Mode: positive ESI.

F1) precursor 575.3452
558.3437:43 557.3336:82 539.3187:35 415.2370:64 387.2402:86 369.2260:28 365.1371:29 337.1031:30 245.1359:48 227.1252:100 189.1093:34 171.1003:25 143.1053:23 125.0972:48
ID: No confident match or formula. Observed at 5.0 min.

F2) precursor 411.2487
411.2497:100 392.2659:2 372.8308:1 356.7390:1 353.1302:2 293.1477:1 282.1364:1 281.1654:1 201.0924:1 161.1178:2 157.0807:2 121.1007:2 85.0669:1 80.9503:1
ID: Best ion formula, uncertain: C24H36NaO4+. A better scan would help confirm this. Observed at 5.0 min.

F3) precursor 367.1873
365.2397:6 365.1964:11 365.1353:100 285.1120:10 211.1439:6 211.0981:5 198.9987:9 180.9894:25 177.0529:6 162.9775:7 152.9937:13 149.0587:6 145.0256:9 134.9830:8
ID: Best ion formula, uncertain: C16H32O7P+. A better scan would help confirm this. Some main peaks are unassigned, so the spectrum may be mixed. Observed at 5.0 min.

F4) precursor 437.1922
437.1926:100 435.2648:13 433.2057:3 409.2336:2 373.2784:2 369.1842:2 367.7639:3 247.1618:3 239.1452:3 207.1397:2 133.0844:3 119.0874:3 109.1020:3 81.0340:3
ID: Best ion formula, uncertain: C24H30NaO6+. A better scan would help confirm this. Observed at 5.0 min.

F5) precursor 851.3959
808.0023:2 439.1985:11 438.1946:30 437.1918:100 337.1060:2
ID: Best ion formula, uncertain: C48H60NaO12+. (p = 0.79). Observed at 5.1 min.
Peak assignments: 437.1918 C24H30NaO6+

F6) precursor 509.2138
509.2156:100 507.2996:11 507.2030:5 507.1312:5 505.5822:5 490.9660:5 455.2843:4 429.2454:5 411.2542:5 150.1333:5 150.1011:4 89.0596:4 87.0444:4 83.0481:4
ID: Best ion formula, uncertain: C27H34NaO8+. Observed at 5.1 min.

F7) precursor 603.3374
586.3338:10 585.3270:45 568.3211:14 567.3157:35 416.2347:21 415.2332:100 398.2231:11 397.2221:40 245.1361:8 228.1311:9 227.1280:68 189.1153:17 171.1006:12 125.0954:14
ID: Best ion formula, uncertain: C30H51O12+. Observed at 5.1 min.
Peak assignments: 585.3270 C30H49O11+ (H2O lost); 567.3157 C30H47O10+ (2 H2O lost); 415.2332 C21H35O8+; 397.2221 C21H33O7+; 227.1280 C12H19O4+; 171.1006 C9H15O3+; 125.0954 C8H13O+

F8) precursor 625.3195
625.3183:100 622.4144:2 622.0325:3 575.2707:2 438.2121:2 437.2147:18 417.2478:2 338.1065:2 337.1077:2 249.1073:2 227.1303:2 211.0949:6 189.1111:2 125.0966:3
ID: Best ion formula, uncertain: C30H50NaO12+. A better scan would help confirm this. (p = 0.80). Observed at 5.1 min.
Possible structures for C30H50O12 [M+Na]+ (probability): CC(CC(=O)O)OC1OC(COC(=O)C(C)(C)C)C(OC(=O)C(C)(C)C)C(OC(=O)C(C)(C)C)C1OC(=O)C(C)(C)C: 14%; something else: 86%
Peak assignments: 625.3183 C30H50NaO12+ precursor; 437.2147 C21H34NaO8+; 417.2478 C21H37O8+; 337.1077 C20H17O5+; 189.1111 C9H17O4+; 125.0966 C8H13O+

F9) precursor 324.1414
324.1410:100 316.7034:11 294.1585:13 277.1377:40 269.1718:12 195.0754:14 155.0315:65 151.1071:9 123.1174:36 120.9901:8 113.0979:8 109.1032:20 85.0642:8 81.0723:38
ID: The ion is C14H23NNaO6+. A better scan would help confirm this. Observed at 5.1 min.

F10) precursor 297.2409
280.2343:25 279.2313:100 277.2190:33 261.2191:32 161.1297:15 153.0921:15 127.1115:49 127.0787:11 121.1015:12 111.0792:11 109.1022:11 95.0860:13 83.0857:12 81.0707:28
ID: Best ion formula, uncertain: C18H33O3+. A better scan would help confirm this. (p = 0.88). Observed at 5.1 min.
Peak assignments: 279.2313 C18H31O2+ (H2O lost); 127.1115 C8H15O+; 121.1015 C9H13+; 95.0860 C7H11+; 83.0857 C6H11+; 81.0707 C6H9+

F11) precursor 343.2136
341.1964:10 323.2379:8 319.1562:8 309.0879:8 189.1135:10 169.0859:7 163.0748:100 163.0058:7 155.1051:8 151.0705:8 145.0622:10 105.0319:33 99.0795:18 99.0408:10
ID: Unknown. Observed at 5.1 min.

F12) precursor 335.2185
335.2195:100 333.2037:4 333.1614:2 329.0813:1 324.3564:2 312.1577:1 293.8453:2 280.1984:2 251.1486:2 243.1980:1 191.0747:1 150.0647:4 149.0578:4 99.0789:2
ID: Best ion formula, uncertain: C18H32NaO4+. Observed at 5.1 min.

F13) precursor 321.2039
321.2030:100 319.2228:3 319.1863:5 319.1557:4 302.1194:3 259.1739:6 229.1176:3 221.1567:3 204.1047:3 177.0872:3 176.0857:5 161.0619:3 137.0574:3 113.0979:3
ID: Best ion formula, uncertain: C17H30NaO4+. This ion alone may not settle the call. Observed at 5.1 min.

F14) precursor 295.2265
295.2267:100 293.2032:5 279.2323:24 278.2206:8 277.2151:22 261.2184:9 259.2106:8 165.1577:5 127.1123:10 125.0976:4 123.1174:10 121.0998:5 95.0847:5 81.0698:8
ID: The ion is C18H31O3+. Observed at 5.2 min.

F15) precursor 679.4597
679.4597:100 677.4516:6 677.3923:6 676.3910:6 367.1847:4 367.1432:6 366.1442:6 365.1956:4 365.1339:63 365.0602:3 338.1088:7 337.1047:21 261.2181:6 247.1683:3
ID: Best ion formula, uncertain: C33H68NaO12+. This ion alone may not settle the call. Observed at 5.2 min.

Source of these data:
Organism: Homo sapiens
MS platform: maXis
Sample metadata: material: feces
Data set: Danone fermentation study
Accession: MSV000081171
